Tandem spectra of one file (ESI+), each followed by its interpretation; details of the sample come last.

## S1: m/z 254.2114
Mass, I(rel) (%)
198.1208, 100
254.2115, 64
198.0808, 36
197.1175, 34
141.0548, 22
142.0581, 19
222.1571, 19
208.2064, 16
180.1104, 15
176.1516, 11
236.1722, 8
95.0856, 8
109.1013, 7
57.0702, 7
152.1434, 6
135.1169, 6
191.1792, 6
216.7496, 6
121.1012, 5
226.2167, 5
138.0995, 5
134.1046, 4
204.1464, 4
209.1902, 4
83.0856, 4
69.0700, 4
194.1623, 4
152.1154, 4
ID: Composition C15H28NO2+; not identified further. Another ion of the same compound would help confirm this. Some main peaks are unassigned, so the spectrum may be mixed. RT = 19.8 min

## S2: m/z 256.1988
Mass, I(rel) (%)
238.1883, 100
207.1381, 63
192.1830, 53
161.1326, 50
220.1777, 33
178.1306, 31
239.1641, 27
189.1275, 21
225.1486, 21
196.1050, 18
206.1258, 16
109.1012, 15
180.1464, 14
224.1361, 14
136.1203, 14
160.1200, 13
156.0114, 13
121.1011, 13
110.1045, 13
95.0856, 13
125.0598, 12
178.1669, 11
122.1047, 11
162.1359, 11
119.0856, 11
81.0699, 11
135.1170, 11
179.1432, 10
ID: Precursor loses H2O to 238.1883, 2 H2O to 220.1777, CH2O2 + H2O to 192.1830. No formula scored well. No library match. RT = 18.3 min

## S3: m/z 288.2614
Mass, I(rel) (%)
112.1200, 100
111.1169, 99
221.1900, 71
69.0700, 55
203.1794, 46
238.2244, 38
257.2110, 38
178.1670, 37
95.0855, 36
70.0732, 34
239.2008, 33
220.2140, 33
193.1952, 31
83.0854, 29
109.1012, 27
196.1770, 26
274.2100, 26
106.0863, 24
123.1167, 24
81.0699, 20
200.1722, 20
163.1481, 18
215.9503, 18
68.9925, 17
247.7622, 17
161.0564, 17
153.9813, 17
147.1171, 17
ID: Ion formula probably C17H35O3+. The selected precursor is its M+1 isotope peak. (p = 0.52). RT = 23.3 min

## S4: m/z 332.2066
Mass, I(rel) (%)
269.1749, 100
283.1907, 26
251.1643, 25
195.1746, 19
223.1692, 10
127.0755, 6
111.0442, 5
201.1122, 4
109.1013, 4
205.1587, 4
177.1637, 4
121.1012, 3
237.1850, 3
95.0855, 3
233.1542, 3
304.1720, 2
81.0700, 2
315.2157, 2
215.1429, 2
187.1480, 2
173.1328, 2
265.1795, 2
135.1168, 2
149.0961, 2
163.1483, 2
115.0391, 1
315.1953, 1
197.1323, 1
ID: Ion C16H30NO6+, likely [M+NH4]+ of C16H26O6; structure open. (p = 0.78). RT = 21.2 min.
Assigned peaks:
  111.0442 C6H7O2+
  127.0755 C7H11O2+
  195.1746 C13H23O+ (C3H7NO5 lost)
  223.1692 C14H23O2+ (C2H7NO4 lost)
  251.1643 C15H23O3+ (CH7NO3 lost)
  269.1749 C15H25O4+ (CH5NO2 lost)

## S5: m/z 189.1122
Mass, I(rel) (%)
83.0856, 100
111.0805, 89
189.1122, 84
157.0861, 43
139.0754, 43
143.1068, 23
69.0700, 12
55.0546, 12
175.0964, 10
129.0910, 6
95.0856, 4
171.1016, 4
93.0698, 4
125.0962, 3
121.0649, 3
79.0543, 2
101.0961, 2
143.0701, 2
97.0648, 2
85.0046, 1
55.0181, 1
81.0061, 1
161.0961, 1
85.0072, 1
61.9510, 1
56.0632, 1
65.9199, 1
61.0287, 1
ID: [M+H]+ of C9H16O4; a weak lead is Suberic acid monomethyl ester, COC(=O)CCCCCCC(=O)O or something close to it. (p = 0.51). RT = 17.0 min.
Assigned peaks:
  55.0546 C4H7+ (C5H10O4 lost)
  69.0700 C5H9+ (C4H8O4 lost)
  83.0856 C6H11+ (C3H6O4 lost)
  95.0856 C7H11+ (C2H6O4 lost)
  111.0805 C7H11O+ (C2H6O3 lost)
  129.0910 C7H13O2+ (C2H4O2 lost)
  139.0754 C8H11O2+ (CH6O2 lost)
  143.1068 C8H15O2+ (CH2O2 lost)
  157.0861 C8H13O3+ (CH4O lost)
  171.1016 C9H15O3+ (H2O lost)
  175.0964 C8H15O4+ (CH2 lost)
  189.1122 C9H17O4+ precursor
Possible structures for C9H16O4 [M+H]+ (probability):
  35% Suberic acid monomethyl ester, COC(=O)CCCCCCC(=O)O
  10% Azelaic acid, O=C(O)CCCCCCCC(=O)O
  55% none of these

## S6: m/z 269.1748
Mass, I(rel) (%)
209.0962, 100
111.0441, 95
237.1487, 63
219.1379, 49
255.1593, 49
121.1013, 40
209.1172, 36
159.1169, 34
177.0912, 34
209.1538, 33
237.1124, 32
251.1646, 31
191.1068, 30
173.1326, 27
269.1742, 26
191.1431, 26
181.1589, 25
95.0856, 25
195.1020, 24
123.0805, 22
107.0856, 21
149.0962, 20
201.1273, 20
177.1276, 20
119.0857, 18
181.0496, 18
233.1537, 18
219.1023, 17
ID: Composition C15H25O4+; not identified further. (p = 1.00). RT = 17.5 min.
Assigned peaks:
  95.0856 C7H11+ (C8H14O4 lost)
  107.0856 C8H11+ (C7H14O4 lost)
  111.0441 C6H7O2+ (C9H18O2 lost)
  119.0857 C9H11+ (C6H14O4 lost)
  121.1013 C9H13+ (C6H12O4 lost)
  123.0805 C8H11O+ (C7H14O3 lost)
  149.0962 C10H13O+ (C5H12O3 lost)
  159.1169 C12H15+ (C3H10O4 lost)
  173.1326 C13H17+ (C2H8O4 lost)
  177.1276 C12H17O+ (C3H8O3 lost)
  181.1589 C12H21O+ (C3H4O3 lost)
  191.1068 C12H15O2+ (C3H10O2 lost)
  191.1431 C13H19O+ (C2H6O3 lost)
  195.1020 C11H15O3+ (C4H10O lost)
  201.1273 C14H17O+ (CH8O3 lost)
  209.1172 C12H17O3+ (C3H8O lost)
  209.1538 C13H21O2+ (C2H4O2 lost)
  219.1379 C14H19O2+ (CH6O2 lost)
  233.1537 C15H21O2+ (2 H2O lost)
  237.1487 C14H21O3+ (CH4O lost)
  251.1646 C15H23O3+ (H2O lost)
  255.1593 C14H23O4+ (CH2 lost)
  269.1742 C15H25O4+ precursor

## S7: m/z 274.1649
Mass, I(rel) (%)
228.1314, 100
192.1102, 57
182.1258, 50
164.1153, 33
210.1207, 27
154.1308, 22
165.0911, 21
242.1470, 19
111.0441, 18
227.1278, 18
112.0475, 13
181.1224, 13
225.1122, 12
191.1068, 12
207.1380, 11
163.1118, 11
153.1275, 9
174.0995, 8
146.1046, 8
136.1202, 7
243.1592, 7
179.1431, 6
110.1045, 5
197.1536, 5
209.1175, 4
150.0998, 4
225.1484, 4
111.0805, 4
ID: Fragments with one fitting formula: 153.1275 C10H17O+, 111.0441 C6H7O2+. No formula scored well. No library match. RT = 18.1 min

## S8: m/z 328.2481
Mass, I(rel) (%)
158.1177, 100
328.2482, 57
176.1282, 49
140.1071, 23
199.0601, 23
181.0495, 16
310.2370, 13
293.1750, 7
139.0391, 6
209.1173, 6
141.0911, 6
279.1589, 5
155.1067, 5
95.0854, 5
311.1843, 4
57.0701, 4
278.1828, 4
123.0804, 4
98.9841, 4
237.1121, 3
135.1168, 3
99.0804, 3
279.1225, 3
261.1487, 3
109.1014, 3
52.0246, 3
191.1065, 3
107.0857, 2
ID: Likely CC(C)CC1NC(=O)CCCCCCCC(C)OC(=O)CC1O or a close isomer (C18H33NO4, [M+H]+). (p = 0.72). RT = 18.2 min.
Assigned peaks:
  57.0701 C4H9+
  95.0854 C7H11+
  139.0391 C7H7O3+ (C11H27NO lost)
  140.1071 C8H14NO+ (C10H20O3 lost)
  141.0911 C8H13O2+ (C10H21NO2 lost)
  155.1067 C9H15O2+ (C9H19NO2 lost)
  158.1177 C8H16NO2+ (C10H18O2 lost)
  176.1282 C8H18NO3+ (C10H16O lost)
  310.2370 C18H32NO3+ (H2O lost)
  328.2482 C18H34NO4+ precursor

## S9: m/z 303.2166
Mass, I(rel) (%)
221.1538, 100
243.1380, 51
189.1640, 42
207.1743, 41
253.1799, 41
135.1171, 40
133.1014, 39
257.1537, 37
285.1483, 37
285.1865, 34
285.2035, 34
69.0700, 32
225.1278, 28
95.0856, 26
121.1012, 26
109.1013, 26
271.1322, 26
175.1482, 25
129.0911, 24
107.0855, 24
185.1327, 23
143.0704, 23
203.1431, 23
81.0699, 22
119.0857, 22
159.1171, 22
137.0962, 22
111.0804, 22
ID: Ion C16H31O5+, likely [M+H]+ of C16H30O5; structure open. (p = 0.89). RT = 18.7 min.
Assigned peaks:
  69.0700 C5H9+
  81.0699 C6H9+
  95.0856 C7H11+
  107.0855 C8H11+ (C8H20O5 lost)
  109.1013 C8H13+ (C8H18O5 lost)
  111.0804 C7H11O+ (C9H20O4 lost)
  119.0857 C9H11+ (C7H20O5 lost)
  121.1012 C9H13+ (C7H18O5 lost)
  129.0911 C7H13O2+ (C9H18O3 lost)
  133.1014 C10H13+ (C6H18O5 lost)
  135.1171 C10H15+ (C6H16O5 lost)
  137.0962 C9H13O+ (C7H18O4 lost)
  143.0704 C7H11O3+ (C9H20O2 lost)
  159.1171 C12H15+ (C4H16O5 lost)
  175.1482 C13H19+ (C3H12O5 lost)
  185.1327 C14H17+ (C2H14O5 lost)
  189.1640 C14H21+ (C2H10O5 lost)
  203.1431 C14H19O+ (C2H12O4 lost)
  207.1743 C14H23O+ (C2H8O4 lost)
  221.1538 C14H21O2+ (C2H10O3 lost)
  253.1799 C15H25O3+ (CH6O2 lost)
Possible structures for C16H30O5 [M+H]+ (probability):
  14% Plakortether F, CCC(CC1(C)CC(CC)C(OC)O1)C(O)CC(=O)OC
  4% dimethyl 3-hydroxytetradecanedioate, COC(=O)CCCCCCCCCCC(O)CC(=O)OC
  82% none of these

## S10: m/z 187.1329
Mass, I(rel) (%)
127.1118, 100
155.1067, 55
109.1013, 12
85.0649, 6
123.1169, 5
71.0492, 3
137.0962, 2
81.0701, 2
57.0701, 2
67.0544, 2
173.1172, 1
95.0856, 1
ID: Composition C10H19O3+; not identified further. A better scan would help confirm this. (p = 0.98). RT = 17.0 min.
Assigned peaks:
  85.0649 C5H9O+ (C5H10O2 lost)
  109.1013 C8H13+ (C2H6O3 lost)
  123.1169 C9H15+ (CH2O2 + H2O lost)
  127.1118 C8H15O+ (C2H4O2 lost)
  155.1067 C9H15O2+ (CH4O lost)

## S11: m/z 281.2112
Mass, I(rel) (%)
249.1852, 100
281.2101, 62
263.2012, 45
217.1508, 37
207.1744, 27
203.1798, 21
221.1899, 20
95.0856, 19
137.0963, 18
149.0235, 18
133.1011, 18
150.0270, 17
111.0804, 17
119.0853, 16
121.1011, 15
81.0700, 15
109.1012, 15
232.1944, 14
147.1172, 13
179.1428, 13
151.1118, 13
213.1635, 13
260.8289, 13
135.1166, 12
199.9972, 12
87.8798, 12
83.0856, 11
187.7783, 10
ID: Ion C17H29O3+, likely [M+H]+ of C17H28O3; structure open. (p = 0.70). RT = 22.3 min.
Assigned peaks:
  81.0700 C6H9+
  83.0856 C6H11+ (C11H18O3 lost)
  95.0856 C7H11+ (C10H18O3 lost)
  109.1012 C8H13+ (C9H16O3 lost)
  111.0804 C7H11O+ (C10H18O2 lost)
  119.0853 C9H11+ (C8H18O3 lost)
  121.1011 C9H13+ (C8H16O3 lost)
  133.1011 C10H13+ (C7H16O3 lost)
  135.1166 C10H15+ (C7H14O3 lost)
  137.0963 C9H13O+ (C8H16O2 lost)
  147.1172 C11H15+ (C6H14O3 lost)
  151.1118 C10H15O+ (C7H14O2 lost)
  179.1428 C12H19O+ (C5H10O2 lost)
  203.1798 C15H23+ (C2H6O3 lost)
  207.1744 C14H23O+ (C3H6O2 lost)
  213.1635 C16H21+ (CH8O3 lost)
  221.1899 C15H25O+ (C2H4O2 lost)
  249.1852 C16H25O2+ (CH4O lost)
  263.2012 C17H27O2+ (H2O lost)
  281.2101 C17H29O3+ precursor

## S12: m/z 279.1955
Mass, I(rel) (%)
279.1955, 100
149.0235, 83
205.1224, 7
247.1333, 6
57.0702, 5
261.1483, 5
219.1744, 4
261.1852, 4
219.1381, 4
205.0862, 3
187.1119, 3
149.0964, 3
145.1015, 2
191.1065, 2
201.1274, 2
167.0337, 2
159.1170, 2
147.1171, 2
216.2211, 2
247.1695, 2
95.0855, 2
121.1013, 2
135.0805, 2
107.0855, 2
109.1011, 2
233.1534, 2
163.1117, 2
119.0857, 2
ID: Composition C17H27O3+; not identified further. RT = 19.9 min

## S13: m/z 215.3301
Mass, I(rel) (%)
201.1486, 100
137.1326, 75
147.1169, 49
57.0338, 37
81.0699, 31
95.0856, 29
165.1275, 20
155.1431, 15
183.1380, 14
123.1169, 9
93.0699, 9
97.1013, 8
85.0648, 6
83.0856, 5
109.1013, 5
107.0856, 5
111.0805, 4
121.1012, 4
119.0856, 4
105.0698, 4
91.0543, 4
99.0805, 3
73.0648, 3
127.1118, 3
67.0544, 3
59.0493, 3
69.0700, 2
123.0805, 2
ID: No formula scored well. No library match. RT = 18.8 min

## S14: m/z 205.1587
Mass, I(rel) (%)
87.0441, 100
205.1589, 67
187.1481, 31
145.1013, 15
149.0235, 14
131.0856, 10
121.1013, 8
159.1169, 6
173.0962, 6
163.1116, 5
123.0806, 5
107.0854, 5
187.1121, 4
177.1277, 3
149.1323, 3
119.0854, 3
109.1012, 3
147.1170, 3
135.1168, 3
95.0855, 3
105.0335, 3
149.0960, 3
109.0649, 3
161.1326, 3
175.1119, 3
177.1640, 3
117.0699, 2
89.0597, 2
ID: Composition C14H21O+; not identified further. RT = 20.2 min

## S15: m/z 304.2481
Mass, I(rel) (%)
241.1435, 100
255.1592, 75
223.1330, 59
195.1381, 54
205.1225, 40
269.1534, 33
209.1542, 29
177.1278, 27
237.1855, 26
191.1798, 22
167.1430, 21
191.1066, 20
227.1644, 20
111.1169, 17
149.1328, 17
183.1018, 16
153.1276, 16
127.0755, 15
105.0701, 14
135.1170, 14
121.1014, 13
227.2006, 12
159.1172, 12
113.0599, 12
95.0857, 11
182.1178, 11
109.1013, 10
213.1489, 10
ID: Fragments with one fitting formula: 111.1169 C8H15+, 95.0857 C7H11+. No formula scored well. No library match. RT = 19.1 min

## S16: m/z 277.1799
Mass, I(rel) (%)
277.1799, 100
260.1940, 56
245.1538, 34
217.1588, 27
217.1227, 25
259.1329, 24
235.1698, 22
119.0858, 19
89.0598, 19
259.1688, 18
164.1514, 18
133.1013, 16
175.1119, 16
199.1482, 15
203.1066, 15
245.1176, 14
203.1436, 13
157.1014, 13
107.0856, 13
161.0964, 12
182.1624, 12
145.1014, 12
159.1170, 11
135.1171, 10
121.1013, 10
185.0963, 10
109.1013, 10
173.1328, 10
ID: Composition C17H25O3+; not identified further. (p = 1.00). RT = 19.7 min.
Assigned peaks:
  107.0856 C8H11+ (C9H14O3 lost)
  109.1013 C8H13+ (C9H12O3 lost)
  119.0858 C9H11+ (C8H14O3 lost)
  121.1013 C9H13+ (C8H12O3 lost)
  133.1013 C10H13+ (C7H12O3 lost)
  135.1171 C10H15+ (C7H10O3 lost)
  145.1014 C11H13+ (C6H12O3 lost)
  157.1014 C12H13+ (C5H12O3 lost)
  159.1170 C12H15+ (C5H10O3 lost)
  161.0964 C11H13O+ (C6H12O2 lost)
  173.1328 C13H17+ (C4H8O3 lost)
  175.1119 C12H15O+ (C5H10O2 lost)
  199.1482 C15H19+ (C2H6O3 lost)
  203.1066 C13H15O2+ (C4H10O lost)
  203.1436 C14H19O+ (C3H6O2 lost)
  217.1227 C14H17O2+ (C3H8O lost)
  217.1588 C15H21O+ (C2H4O2 lost)
  235.1698 C15H23O2+ (C2H2O lost)
  245.1538 C16H21O2+ (CH4O lost)
  259.1688 C17H23O2+ (H2O lost)
  277.1799 C17H25O3+ precursor

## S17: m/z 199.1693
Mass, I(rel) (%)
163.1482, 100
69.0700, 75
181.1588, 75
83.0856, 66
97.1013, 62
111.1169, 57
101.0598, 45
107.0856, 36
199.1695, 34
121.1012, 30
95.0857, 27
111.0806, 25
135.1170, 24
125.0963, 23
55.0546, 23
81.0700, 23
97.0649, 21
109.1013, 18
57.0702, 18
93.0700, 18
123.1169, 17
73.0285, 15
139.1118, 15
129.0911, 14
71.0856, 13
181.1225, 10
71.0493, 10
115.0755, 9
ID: Tentatively 5-Dodecanolide, CCCCCCCC1CCCC(=O)O1 (C12H22O2, [M+H]+). Class: Lactones. (p = 0.67). RT = 20.5 min.
Assigned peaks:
  55.0546 C4H7+ (C8H16O2 lost)
  57.0702 C4H9+ (C8H14O2 lost)
  69.0700 C5H9+ (C7H14O2 lost)
  71.0493 C4H7O+ (C8H16O lost)
  71.0856 C5H11+ (C7H12O2 lost)
  73.0285 C3H5O2+ (C9H18 lost)
  81.0700 C6H9+ (C6H14O2 lost)
  83.0856 C6H11+ (C6H12O2 lost)
  93.0700 C7H9+ (C5H14O2 lost)
  95.0857 C7H11+ (C5H12O2 lost)
  97.0649 C6H9O+ (C6H14O lost)
  97.1013 C7H13+ (C5H10O2 lost)
  101.0598 C5H9O2+ (C7H14 lost)
  107.0856 C8H11+ (C4H12O2 lost)
  109.1013 C8H13+ (C4H10O2 lost)
  111.0806 C7H11O+ (C5H12O lost)
  111.1169 C8H15+ (C4H8O2 lost)
  115.0755 C6H11O2+ (C6H12 lost)
  121.1012 C9H13+ (C3H10O2 lost)
  123.1169 C9H15+ (C3H8O2 lost)
  125.0963 C8H13O+ (C4H10O lost)
  129.0911 C7H13O2+ (C5H10 lost)
  135.1170 C10H15+ (C2H8O2 lost)
  139.1118 C9H15O+ (C3H8O lost)
  163.1482 C12H19+ (2 H2O lost)
  181.1588 C12H21O+ (H2O lost)
  199.1695 C12H23O2+ precursor
Possible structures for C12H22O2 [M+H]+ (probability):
  67% 5-Dodecanolide, CCCCCCCC1CCCC(=O)O1
  5% gamma-Dodecalactone, CCCCCCCCC1CCC(=O)O1
  5% 7-Hexyloxepan-2-one, CCCCCCC1CCCCC(=O)O1
  23% none of these

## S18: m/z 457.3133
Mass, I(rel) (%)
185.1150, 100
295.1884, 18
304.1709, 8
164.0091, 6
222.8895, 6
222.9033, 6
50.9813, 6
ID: No formula scored well. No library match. RT = 22.8 min

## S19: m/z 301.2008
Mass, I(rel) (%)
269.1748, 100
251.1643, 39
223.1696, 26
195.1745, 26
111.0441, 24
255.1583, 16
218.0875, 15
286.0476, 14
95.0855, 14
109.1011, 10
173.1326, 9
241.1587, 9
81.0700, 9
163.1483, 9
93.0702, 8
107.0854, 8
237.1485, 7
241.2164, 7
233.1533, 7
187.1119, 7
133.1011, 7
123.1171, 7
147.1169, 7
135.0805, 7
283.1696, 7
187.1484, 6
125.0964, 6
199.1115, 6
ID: Ion C16H29O5+, likely [M+H]+ of C16H28O5; structure open. (p = 0.86). RT = 21.1 min.
Assigned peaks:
  81.0700 C6H9+
  93.0702 C7H9+
  95.0855 C7H11+
  107.0854 C8H11+ (C8H18O5 lost)
  109.1011 C8H13+ (C8H16O5 lost)
  111.0441 C6H7O2+ (C10H22O3 lost)
  123.1171 C9H15+ (C7H14O5 lost)
  125.0964 C8H13O+ (C8H16O4 lost)
  133.1011 C10H13+ (C6H16O5 lost)
  135.0805 C9H11O+ (C7H18O4 lost)
  147.1169 C11H15+ (C5H14O5 lost)
  163.1483 C12H19+ (C4H10O5 lost)
  173.1326 C13H17+ (C3H12O5 lost)
  187.1119 C13H15O+ (C3H14O4 lost)
  187.1484 C14H19+ (C2H10O5 lost)
  195.1745 C13H23O+ (C3H6O4 lost)
  199.1115 C14H15O+ (C2H14O4 lost)
  223.1696 C14H23O2+ (C2H6O3 lost)
  233.1533 C15H21O2+ (CH8O3 lost)
  237.1485 C14H21O3+ (C2H8O2 lost)
  251.1643 C15H23O3+ (CH6O2 lost)
  255.1583 C14H23O4+ (C2H6O lost)
  269.1748 C15H25O4+ (CH4O lost)

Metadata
Listed for the study as a whole: Synechococcus, environmental samples
Acquired on: Q Exactive HF
Preparation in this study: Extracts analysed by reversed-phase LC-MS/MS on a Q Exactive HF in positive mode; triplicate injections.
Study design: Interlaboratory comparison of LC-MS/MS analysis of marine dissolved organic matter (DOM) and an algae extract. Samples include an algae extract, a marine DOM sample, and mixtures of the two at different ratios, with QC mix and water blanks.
Method: positive mode LC-MS/MS, Q Exactive HF
Dataset: DOM Interlab-LCMS 2021 - Lab24
